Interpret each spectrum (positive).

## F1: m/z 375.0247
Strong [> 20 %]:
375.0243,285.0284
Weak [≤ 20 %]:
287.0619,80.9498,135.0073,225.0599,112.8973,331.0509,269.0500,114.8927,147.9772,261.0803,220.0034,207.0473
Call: Formula candidates: C9H16N2O10PS+ (score 0.12, explains 67%). Observed at 0.2 min.

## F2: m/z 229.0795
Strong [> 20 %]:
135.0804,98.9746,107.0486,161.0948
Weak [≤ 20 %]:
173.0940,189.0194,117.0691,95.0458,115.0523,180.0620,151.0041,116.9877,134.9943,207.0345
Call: Small ions: 117.0691 C9H9+. Observed at 5.4 min.

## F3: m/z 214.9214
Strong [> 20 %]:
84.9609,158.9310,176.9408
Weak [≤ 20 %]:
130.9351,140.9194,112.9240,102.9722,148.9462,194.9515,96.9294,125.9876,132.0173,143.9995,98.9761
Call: Reads as inorganic or metal-containing ion. Observed at 0.2 min.

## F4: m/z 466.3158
Strong [> 20 %]:
412.2848,337.2529,319.2415 [C24H31+],413.2880,227.1419 [C16H19O+],209.1317 [C16H17+],199.1476 [C15H19+],213.1632 [C16H21+]
Weak [≤ 20 %]:
159.1153 [C12H15+],158.0809 [C7H12NO3+ (piece *C(C)CCC(=O)NCC(=O)O)],227.1790 [C17H23+],320.2470,338.2556,430.2931 [C26H40NO4+ (loss of 2 H2O)]
Call: [M+H]+ of C26H43NO6, probably glycocholic acid, CC(CCC(=O)NCC(=O)O)C1CCC2C3C(O)CC4CC(O)CCC4(C)C3CC(O)C12C. Observed at 5.3 min.
Candidates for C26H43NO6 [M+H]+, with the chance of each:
- glycocholic acid, CC(CCC(=O)NCC(=O)O)C1CCC2C3C(O)CC4CC(O)CCC4(C)C3CC(O)C12C 0.89
- not listed 0.11

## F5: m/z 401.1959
Strong [> 20 %]:
135.0790 [C9H11O+],173.0951 [C12H13O+]
Weak [≤ 20 %]:
209.1157 [C12H17O3+],107.0488 [C7H7O+],174.0997,136.0834,210.1224
Call: Likely formula C23H28O6 ([M+H]+, ion C23H29O6+). Likely class: Benzene and substituted derivatives. Observed at 5.4 min.

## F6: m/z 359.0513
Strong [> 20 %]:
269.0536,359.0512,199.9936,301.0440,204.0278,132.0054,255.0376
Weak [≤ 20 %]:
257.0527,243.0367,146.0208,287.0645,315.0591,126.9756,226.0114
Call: Formula candidates: C17H15N2O3S2+ (score 0.54, explains 90%); C16H11N2O8+ (score 0.45, explains 87%). The first would be C17H14N2O3S2 as [M+H]+. Under C17H15N2O3S2+: fragments: 315.0591 C16H15N2OS2+, 301.0440 C15H13N2OS2+, 287.0645 C15H15N2S2+. Observed at 0.2 min.

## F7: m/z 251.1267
Strong [> 20 %]:
135.0792 [C9H11O+],98.9743,107.0482 [C7H7O+]
Weak [≤ 20 %]:
116.9862,173.0947 [C12H13O+ (loss of C2H6O3)],189.0188,117.0560,184.0645,161.0961,84.9587,180.0918,199.0690,144.0312,134.9962
Call: Tentative composition C14H19O4+. Observed at 5.4 min.

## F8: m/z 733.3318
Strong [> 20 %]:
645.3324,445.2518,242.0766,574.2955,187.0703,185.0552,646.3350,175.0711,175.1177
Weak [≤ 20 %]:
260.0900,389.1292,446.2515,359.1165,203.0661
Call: Not annotated. Observed at 3.8 min.

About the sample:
Sample origin: Homo sapiens
Acquired on: maXis
Preparation in this study: C18 reversed-phase UPLC coupled to a Bruker Daltonics maXis Impact QTOF mass spectrometer for untargeted metabolomics.
Study design: Untargeted metabolomics of human fecal and plasma samples, a subset of two larger datasets, matched between the two sample types.
Sample: method: C18 RP-UPLC, Bruker maXis Impact
Title: ONR Fecal match - ONR Plasma match
